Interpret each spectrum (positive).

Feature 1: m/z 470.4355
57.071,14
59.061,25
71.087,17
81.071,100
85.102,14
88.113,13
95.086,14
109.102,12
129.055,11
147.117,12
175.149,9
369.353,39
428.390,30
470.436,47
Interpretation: Precursor loses C3H6 to 428.390. Tentative formulas, best first: C32H56NO+ 0.79. Top candidate: [M+H]+ of C32H55NO. Assuming C32H56NO+: fragment formulas: 428.390 C29H50NO+, 369.353 C27H45+, 175.149 C13H19+, 147.117 C11H15+, 109.102 C8H13+, 95.086 C7H11+, 88.113 C5H14N+, 85.102 C6H13+, 81.071 C6H9+, 71.087 C5H11+, 57.071 C4H9+. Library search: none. Eluted at 17.0 min.

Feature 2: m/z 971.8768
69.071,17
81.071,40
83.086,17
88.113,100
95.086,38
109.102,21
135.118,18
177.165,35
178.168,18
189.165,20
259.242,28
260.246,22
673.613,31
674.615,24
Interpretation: The ion is C62H116NO6+. Class: Glycerolipids. The selected precursor is its M+1 isotope peak. Eluted at 17.3 min.

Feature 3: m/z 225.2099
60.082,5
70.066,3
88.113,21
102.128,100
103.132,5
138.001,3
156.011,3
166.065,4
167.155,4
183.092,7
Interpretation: By mass alone: 102.128 C6H16N+, 88.113 C5H14N+, 60.082 C3H10N+. No formula scored well. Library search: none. Eluted at 18.0 min.

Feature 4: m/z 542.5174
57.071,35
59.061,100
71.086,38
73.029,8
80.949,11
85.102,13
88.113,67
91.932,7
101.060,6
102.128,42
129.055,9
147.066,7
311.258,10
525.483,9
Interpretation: By mass alone: 102.128 C6H16N+, 88.113 C5H14N+, 85.102 C6H13+, 73.029 C3H5O2+, 71.086 C5H11+, 59.061 C2H7N2+, 57.071 C4H9+. No formula scored well. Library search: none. Eluted at 18.1 min.

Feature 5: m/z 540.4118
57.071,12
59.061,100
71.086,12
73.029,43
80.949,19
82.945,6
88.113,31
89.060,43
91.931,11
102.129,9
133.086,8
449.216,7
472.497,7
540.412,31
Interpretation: By mass alone: 102.129 C6H16N+, 89.060 C4H9O2+, 88.113 C5H14N+, 73.029 C3H5O2+, 71.086 C5H11+, 59.061 C2H7N2+, 57.071 C4H9+. Commonly read as 89.060 (polyethylene glycol unit), though other structures fit. No formula scored well. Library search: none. Eluted at 18.3 min.

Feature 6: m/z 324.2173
59.061,8
62.982,8
80.949,28
82.945,6
86.097,7
88.112,6
90.977,10
91.929,31
91.935,11
103.877,6
149.024,100 <C8H5O3+>
205.086,11
282.279,7
303.122,6
Interpretation: Likely formula C18H26O4 ([M+NH4]+, ion C18H30NO4+). Class: Benzene and substituted derivatives. Eluted at 18.3 min.
Candidates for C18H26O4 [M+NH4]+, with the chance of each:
  Dipentyl phthalate, CCCCCOC(=O)c1ccccc1C(=O)OCCCCC, p=0.08
  1-O-hexyl 2-O-(2-methylpropyl) benzene-1,2-dicarboxylate, CCCCCCOC(=O)c1ccccc1C(=O)OCC(C)C, p=0.03
  1-O-butyl 2-O-hexyl benzene-1,2-dicarboxylate, CCCCCCOC(=O)c1ccccc1C(=O)OCCCC, p=0.03
  not listed, p=0.86

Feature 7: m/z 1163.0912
81.071,22 <C6H9+>
83.050,8 <C5H7O+>
85.102,8 <C6H13+>
91.930,37
95.086,23 <C7H11+>
109.102,7 <C8H13+>
243.279,6
401.911,6
861.792,100 <C55H105O6+>
862.797,41
889.823,88 <C57H109O6+>
890.814,43
Interpretation: Likely formula C73H140O8 ([M+NH4]+, ion C73H144NO8+). Eluted at 18.6 min.
Candidates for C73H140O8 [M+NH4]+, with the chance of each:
  CCCCCCCCCCCCCCCCCC(=O)OCC(COC(=O)CCCCCCCCCCCCCCC)(COC(=O)CCCCCCCCCCCCCCC)COC(=O)CCCCCCCCCCCCCCCCC, p=0.30
  not listed, p=0.70

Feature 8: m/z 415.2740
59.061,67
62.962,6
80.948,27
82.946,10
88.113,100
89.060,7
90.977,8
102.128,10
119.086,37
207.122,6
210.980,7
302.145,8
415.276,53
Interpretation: Tentative formulas, best first: C28H35N2O+ 0.65. Top candidate: [M+H]+ of C28H34N2O. Assuming C28H35N2O+: peaks explained: 119.086 C9H11+, 102.128 C6H16N+, 88.113 C5H14N+, 59.061 C2H7N2+. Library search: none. Eluted at 18.7 min.

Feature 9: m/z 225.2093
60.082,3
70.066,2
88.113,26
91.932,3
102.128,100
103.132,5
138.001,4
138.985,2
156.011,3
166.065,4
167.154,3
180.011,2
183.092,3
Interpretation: By mass alone: 102.128 C6H16N+, 88.113 C5H14N+. No formula scored well. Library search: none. Eluted at 18.9 min.

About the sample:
Species: Homo sapiens
Acquired on: Q-Exactive
Preparation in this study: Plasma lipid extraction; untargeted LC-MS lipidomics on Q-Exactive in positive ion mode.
Material: plasma
Method: positive mode LC-MS, Q-Exactive
Clinical group: early-stage lung cancer
Dataset: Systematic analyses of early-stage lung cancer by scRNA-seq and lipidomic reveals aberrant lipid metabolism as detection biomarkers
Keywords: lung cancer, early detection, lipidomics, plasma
